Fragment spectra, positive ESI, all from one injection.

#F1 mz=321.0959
Dominant [above 30% of base peak]: 151.0391 [C8H7O3+], 303.0865 [C16H15O6+ (loss of H2O)], 165.0547 [C9H9O3+]. Intermediate [5-30%]: 257.0808 [C15H13O4+ (loss of CH2O2 + H2O)], 163.1118, 207.0651 [C11H11O4+], 303.1602, 200.1463, 151.0730, 321.0955 [C16H17O7+ precursor].
-> Tentative composition C16H17O7+. This scan alone may not settle the call. Confidence 0.61. Eluted at 171 s.

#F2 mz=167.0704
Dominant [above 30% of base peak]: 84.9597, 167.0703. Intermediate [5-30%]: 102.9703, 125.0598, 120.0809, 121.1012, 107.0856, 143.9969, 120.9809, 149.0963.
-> Neutral losses: C2H2O to 125.0598. Low-mass fragments fit 125.0598 C7H9O2+, 107.0856 C8H11+. Eluted at 172 s.

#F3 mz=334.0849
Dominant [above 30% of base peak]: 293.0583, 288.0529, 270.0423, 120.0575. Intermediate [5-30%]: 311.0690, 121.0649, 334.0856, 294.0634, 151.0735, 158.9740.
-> Low-mass fragments fit 121.0649 C8H9O+. Eluted at 173 s.

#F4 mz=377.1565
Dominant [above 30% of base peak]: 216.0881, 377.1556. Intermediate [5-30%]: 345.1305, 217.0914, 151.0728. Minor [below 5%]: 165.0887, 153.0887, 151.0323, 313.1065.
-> Neutral losses: CH4O to 345.1305. Eluted at 173 s.

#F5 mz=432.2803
Dominant [above 30% of base peak]: 89.0597 [C4H9O2+ from *CCOCCO], 133.0860 [C6H13O3+ from *CCOCCOCCO], 415.2538 [C18H39O10+ (loss of NH3)]. Intermediate [5-30%]: 205.0809, 177.1122 [C8H17O4+ from *CCOCCOCCOCCO], 271.2064, 413.2943, 214.1069 [C10H16NO4+], 215.1111. Minor [below 5%]: 207.0588.
-> [M+NH4]+ of C18H38O10, probably Nonaethylene glycol, OCCOCCOCCOCCOCCOCCOCCOCCOCCO. Likely class: Organooxygen compounds. Confidence 0.84. Eluted at 173 s.
Ranked candidates for C18H38O10 [M+NH4]+: 0.84 Nonaethylene glycol, OCCOCCOCCOCCOCCOCCOCCOCCOCCO | 0.16 none of these

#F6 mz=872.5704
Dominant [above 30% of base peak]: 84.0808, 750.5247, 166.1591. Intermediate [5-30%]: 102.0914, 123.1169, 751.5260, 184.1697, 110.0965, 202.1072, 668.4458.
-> Low-mass fragments fit 166.1591 C11H20N+, 123.1169 C9H15+, 110.0965 C7H12N+, 102.0914 C5H12NO+, 84.0808 C5H10N+. Often a marker: 84.0808 (lysine or pipecolate immonium); isomers are possible. Eluted at 174 s.

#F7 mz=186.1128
Dominant [above 30% of base peak]: 57.0702 [C4H9+], 102.0914 [C5H12NO+ (loss of C4H4O2)], 102.0550 [C4H8NO2+ (loss of C5H8O)], 121.1012, 81.0699 [C6H9+], 85.0284 [C4H5O2+], 167.1066. Intermediate [5-30%]: 123.1168, 67.0544 [C5H7+], 149.0961.
-> C9H16NO3+; most likely C9H15NO3 as [M+H]+. No structure assigned. Confidence 0.82. Eluted at 175 s.
Ranked candidates for C9H15NO3 [M+H]+: 0.07 CC(=O)CC(=O)NC(=O)CC(C)C (in silico) | 0.06 2-methyl-N-(3-oxobutanoyl)butanamide, CCC(C)C(=O)NC(=O)CC(C)=O | 0.04 N-(3-oxobutanoyl)pentanamide, CCCCC(=O)NC(=O)CC(C)=O | 0.83 none of these

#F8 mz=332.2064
Dominant [above 30% of base peak]: 116.1071, 118.0864, 151.0728, 149.0597 [C9H9O2+], 291.0647, 123.1168 [C9H15+], 117.1105, 95.0491 [C6H7O+], 109.1013 [C8H13+], 286.0586.
-> Tentative composition C16H30NO6+. This scan alone may not settle the call. Confidence 0.83. Eluted at 175 s.

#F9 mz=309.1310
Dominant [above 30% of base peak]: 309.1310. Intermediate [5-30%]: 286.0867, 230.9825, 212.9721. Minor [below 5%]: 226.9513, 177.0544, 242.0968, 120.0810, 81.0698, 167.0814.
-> Low-mass fragments fit 167.0814 C8H11N2O2+, 120.0810 C8H10N+, 81.0698 C6H9+. Eluted at 175 s.

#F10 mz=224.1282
Dominant [above 30% of base peak]: 152.0707 [C8H10NO2+ (loss of C4H8O)]. Intermediate [5-30%]: 163.0727, 183.1016 [C10H15O3+ (loss of C2H3N)], 224.1281 [C12H18NO3+ precursor], 184.0966 [C9H14NO3+ (loss of C3H4)], 134.0600 [C8H8NO+ (loss of C4H10O2)], 159.9692. Minor [below 5%]: 113.9637, 141.9588, 160.0519.
-> Tentative composition C12H18NO3+. Confidence 0.74. Eluted at 176 s.

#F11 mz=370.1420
Dominant [above 30% of base peak]: 121.0649 [C8H9O+], 370.1415 [C18H25ClNO5+ precursor]. Intermediate [5-30%]: 301.0859 [C17H16ClNO2+•], 171.0208 [C8H8ClO2+], 111.0441 [C6H7O2+], 329.0804, 147.0653 [C6H11O4+], 133.0650 [C9H9O+], 129.0546 [C6H9O3+], 95.0492 [C6H7O+].
-> Tentative composition C18H25ClNO5+. Confidence 0.54. Eluted at 177 s.

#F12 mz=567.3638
Dominant [above 30% of base peak]: 567.3639 [C30H51N2O8+ precursor], 202.1076 [C9H16NO4+], 485.2861 [C24H41N2O8+ (loss of C6H10)]. Intermediate [5-30%]: 123.1168 [C9H15+], 84.0809 [C5H10N+], 324.2166 [C18H30NO4+], 145.0497 [C6H9O4+], 228.1230 [C11H18NO4+], 284.1852 [C15H26NO4+], 166.1586 [C11H20N+].
-> C30H51N2O8+; most likely C30H50N2O8 as [M+H]+. No structure assigned. Confidence 0.89. Eluted at 178 s.

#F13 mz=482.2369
Dominant [above 30% of base peak]: 328.2117 [C17H30NO5+], 84.0808 [C5H10N+], 298.2013 [C16H28NO4+], 166.1591 [C11H20N+], 482.2341 [C22H37NNaO9+ precursor]. Intermediate [5-30%]: 123.1169 [C9H15+], 329.2151, 110.0965 [C7H12N+], 299.2046. Minor [below 5%]: 167.1627.
-> C22H37NNaO9+; most likely C22H37NO9 as [M+Na]+. No structure assigned. Another ion of the same compound would help confirm this. Confidence 0.74. Eluted at 179 s.

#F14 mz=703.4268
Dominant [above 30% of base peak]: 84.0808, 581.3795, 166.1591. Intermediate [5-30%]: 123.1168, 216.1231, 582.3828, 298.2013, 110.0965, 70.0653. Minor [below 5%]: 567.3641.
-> Low-mass fragments fit 166.1591 C11H20N+, 123.1168 C9H15+, 110.0965 C7H12N+, 84.0808 C5H10N+, 70.0653 C4H8N+. Often a marker: 84.0808 (lysine or pipecolate immonium); isomers are possible. Eluted at 179 s.

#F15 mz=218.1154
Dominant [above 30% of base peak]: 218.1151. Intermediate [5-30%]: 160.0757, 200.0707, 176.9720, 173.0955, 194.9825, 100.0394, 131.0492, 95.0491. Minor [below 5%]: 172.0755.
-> Ion formula C11H17NNaO2+; adduct and structure open. Another ion of the same compound would help confirm this. Eluted at 179 s.

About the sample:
Mass spectrometer: Q Exactive
Method: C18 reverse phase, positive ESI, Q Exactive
Run type: blank
Title: Chemical and Genetic Fungal Diversity
